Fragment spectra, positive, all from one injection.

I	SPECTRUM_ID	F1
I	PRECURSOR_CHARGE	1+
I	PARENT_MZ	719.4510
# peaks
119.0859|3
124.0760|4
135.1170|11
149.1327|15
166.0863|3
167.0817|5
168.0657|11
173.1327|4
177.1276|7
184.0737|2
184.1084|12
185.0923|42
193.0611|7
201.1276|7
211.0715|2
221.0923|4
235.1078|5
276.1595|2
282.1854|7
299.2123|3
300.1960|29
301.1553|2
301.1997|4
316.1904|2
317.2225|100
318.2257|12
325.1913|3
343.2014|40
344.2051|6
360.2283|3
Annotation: Small ions: 149.1327 C11H17+. Elutes at 37.3 min.

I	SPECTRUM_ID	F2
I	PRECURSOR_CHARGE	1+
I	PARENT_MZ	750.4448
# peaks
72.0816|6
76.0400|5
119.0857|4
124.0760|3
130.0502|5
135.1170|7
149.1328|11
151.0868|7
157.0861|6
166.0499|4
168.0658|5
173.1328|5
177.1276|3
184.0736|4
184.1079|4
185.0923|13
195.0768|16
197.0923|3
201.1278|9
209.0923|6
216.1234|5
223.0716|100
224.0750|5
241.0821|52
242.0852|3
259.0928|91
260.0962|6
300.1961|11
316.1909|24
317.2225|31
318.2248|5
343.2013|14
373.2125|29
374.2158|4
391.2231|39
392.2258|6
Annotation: Small ions: 149.1328 C11H17+, 76.0400 C2H6NO2+, 72.0816 C4H10N+. Elutes at 37.3 min.

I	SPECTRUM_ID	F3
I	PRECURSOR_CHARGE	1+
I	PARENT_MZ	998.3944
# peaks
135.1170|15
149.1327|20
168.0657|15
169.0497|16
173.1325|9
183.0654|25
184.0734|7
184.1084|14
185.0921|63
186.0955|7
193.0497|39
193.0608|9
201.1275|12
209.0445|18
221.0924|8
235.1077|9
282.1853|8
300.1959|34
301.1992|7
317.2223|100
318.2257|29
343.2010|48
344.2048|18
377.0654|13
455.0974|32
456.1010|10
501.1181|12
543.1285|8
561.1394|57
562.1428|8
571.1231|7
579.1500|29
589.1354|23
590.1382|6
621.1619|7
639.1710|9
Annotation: Small ions: 149.1327 C11H17+. Elutes at 37.5 min.

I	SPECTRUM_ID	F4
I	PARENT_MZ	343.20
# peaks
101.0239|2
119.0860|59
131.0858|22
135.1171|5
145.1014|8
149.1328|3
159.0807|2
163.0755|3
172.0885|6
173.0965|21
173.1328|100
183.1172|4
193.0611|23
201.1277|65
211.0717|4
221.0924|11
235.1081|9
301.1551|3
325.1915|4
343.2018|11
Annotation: Small ions: 145.1014 C11H13+, 131.0858 C10H11+, 119.0860 C9H11+. Elutes at 37.4 min.

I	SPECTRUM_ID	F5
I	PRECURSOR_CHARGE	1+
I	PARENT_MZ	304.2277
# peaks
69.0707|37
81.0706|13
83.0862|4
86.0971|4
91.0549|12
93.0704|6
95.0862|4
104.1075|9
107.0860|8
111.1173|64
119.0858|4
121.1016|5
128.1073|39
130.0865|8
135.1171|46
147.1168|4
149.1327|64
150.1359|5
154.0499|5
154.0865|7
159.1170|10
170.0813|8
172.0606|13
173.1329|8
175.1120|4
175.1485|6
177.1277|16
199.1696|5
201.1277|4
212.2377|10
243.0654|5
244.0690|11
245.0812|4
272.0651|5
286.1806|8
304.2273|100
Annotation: Small ions: 159.1170 C12H15+, 149.1327 C11H17+, 147.1168 C11H15+, 121.1016 C9H13+, 119.0858 C9H11+, 111.1173 C8H15+, 107.0860 C8H11+, 104.1075 C5H14NO+, 95.0862 C7H11+, 93.0704 C7H9+, 91.0549 C7H7+, 86.0971 C5H12N+, 83.0862 C6H11+, 81.0706 C6H9+, 69.0707 C5H9+. Elutes at 37.5 min.

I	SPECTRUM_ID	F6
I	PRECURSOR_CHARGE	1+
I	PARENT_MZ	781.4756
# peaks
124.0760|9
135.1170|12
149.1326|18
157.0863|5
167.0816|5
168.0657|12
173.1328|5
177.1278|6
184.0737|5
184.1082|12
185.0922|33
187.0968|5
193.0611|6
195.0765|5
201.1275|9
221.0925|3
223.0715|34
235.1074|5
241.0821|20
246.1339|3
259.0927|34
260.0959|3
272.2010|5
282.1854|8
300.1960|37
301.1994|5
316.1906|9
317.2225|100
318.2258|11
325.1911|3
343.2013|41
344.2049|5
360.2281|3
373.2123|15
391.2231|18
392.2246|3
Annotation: Small ions: 149.1326 C11H17+. Elutes at 37.4 min.

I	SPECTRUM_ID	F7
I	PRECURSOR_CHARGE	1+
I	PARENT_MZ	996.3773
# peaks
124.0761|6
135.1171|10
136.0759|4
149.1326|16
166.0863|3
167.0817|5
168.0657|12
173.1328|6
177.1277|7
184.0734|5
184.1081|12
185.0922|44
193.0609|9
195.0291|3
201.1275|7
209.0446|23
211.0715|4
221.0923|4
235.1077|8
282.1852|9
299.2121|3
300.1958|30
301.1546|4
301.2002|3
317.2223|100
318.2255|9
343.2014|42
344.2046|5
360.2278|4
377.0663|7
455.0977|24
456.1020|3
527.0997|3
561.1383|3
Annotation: Small ions: 149.1326 C11H17+, 124.0761 C7H10NO+. Elutes at 37.5 min.

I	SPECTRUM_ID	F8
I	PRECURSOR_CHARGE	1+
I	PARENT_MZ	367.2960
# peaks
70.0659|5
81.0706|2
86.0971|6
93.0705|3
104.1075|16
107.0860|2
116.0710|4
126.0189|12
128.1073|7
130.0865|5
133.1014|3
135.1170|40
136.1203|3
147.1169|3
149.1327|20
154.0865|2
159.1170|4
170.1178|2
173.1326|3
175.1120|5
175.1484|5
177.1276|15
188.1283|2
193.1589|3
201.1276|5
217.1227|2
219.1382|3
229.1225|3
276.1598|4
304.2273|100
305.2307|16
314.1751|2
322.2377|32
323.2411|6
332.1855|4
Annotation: Small ions: 149.1327 C11H17+, 126.0189 C5H4NO3+, 104.1075 C5H14NO+, 86.0971 C5H12N+. Elutes at 37.5 min.

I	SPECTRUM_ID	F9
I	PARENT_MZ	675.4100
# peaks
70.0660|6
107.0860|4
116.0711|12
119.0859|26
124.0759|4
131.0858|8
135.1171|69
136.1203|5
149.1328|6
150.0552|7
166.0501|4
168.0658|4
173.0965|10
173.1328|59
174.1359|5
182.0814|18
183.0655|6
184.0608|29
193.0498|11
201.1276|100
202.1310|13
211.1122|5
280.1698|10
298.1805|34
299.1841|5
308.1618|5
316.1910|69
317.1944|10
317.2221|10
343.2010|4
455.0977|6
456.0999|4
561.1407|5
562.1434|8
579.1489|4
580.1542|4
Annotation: Small ions: 149.1328 C11H17+, 131.0858 C10H11+, 119.0859 C9H11+, 116.0711 C5H10NO2+, 70.0660 C4H8N+. Elutes at 37.5 min.

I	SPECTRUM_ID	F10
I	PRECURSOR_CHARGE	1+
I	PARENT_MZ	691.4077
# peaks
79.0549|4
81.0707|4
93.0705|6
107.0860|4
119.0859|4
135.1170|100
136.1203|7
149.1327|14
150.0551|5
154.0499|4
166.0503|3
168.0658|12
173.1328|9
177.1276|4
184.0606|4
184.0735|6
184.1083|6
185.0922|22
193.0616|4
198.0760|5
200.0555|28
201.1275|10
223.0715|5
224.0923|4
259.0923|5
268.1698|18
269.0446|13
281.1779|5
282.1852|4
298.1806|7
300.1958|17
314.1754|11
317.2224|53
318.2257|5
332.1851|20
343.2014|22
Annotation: Small ions: 149.1327 C11H17+, 93.0705 C7H9+. Elutes at 37.4 min.

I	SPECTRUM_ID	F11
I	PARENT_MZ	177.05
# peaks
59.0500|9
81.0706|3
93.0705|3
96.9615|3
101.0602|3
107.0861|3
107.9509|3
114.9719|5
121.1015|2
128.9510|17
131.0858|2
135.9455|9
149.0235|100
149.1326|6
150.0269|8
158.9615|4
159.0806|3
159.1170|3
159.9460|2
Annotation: No annotation. Elutes at 37.4 min.

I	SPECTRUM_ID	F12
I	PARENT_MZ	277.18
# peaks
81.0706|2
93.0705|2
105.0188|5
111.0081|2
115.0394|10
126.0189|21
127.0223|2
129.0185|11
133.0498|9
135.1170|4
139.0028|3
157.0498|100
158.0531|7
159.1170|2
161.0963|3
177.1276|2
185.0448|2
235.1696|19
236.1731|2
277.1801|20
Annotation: Small ions: 115.0394 C5H7O3+. Elutes at 37.3 min.

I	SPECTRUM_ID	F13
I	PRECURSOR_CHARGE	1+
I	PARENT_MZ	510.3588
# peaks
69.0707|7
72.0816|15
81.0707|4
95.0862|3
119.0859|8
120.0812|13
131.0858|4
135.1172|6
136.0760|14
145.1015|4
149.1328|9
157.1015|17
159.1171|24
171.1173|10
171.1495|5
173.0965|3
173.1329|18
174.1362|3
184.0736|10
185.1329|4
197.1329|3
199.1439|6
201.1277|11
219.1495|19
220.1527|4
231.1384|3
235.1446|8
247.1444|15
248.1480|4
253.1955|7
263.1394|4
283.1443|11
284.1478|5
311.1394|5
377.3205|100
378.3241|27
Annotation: Small ions: 171.1173 C13H15+, 159.1171 C12H15+, 157.1015 C12H13+, 149.1328 C11H17+, 120.0812 C8H10N+, 119.0859 C9H11+, 72.0816 C4H10N+, 69.0707 C5H9+. Elutes at 37.6 min.

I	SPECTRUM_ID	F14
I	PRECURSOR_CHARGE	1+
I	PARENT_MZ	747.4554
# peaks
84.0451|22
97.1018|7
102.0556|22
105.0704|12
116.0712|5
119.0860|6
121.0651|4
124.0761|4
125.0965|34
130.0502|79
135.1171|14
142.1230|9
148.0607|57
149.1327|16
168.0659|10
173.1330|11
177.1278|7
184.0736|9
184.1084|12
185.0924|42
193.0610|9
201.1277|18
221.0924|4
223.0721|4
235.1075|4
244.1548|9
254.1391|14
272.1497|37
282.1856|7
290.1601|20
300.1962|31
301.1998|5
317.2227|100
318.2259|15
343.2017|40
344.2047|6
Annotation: Small ions: 149.1327 C11H17+, 130.0502 C5H8NO3+, 125.0965 C8H13O+, 119.0860 C9H11+, 105.0704 C8H9+, 102.0556 C4H8NO2+, 97.1018 C7H13+, 84.0451 C4H6NO+. Elutes at 37.3 min.

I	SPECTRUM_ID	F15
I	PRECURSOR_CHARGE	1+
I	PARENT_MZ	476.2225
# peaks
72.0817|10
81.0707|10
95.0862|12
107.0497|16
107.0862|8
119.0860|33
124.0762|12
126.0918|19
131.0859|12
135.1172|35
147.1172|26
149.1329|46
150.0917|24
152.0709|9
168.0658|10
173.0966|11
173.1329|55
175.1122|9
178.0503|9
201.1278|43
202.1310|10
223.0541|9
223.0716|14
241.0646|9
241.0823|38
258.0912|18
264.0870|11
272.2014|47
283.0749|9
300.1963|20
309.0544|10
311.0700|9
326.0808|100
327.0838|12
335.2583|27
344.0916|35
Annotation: Small ions: 149.1329 C11H17+, 147.1172 C11H15+, 131.0859 C10H11+, 126.0918 C7H12NO+, 124.0762 C7H10NO+, 119.0860 C9H11+, 107.0862 C8H11+, 107.0497 C7H7O+, 95.0862 C7H11+, 81.0707 C6H9+, 72.0817 C4H10N+. Elutes at 37.4 min.

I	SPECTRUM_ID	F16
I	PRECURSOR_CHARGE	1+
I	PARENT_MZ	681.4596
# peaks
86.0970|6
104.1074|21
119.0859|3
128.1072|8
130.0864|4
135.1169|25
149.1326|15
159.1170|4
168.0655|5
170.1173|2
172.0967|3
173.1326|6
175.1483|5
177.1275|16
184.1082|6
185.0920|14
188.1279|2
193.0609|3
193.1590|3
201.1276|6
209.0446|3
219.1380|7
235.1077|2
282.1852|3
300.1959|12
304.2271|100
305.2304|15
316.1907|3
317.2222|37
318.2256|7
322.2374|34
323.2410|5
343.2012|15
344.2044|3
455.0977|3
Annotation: Small ions: 149.1326 C11H17+, 104.1074 C5H14NO+, 86.0970 C5H12N+. Elutes at 37.5 min.

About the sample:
Source: Aspergillus aculeatus
Mass spectrometer: Q Exactive
Dataset: FAC-MS A terreus
Keywords: FAC-MS
MassIVE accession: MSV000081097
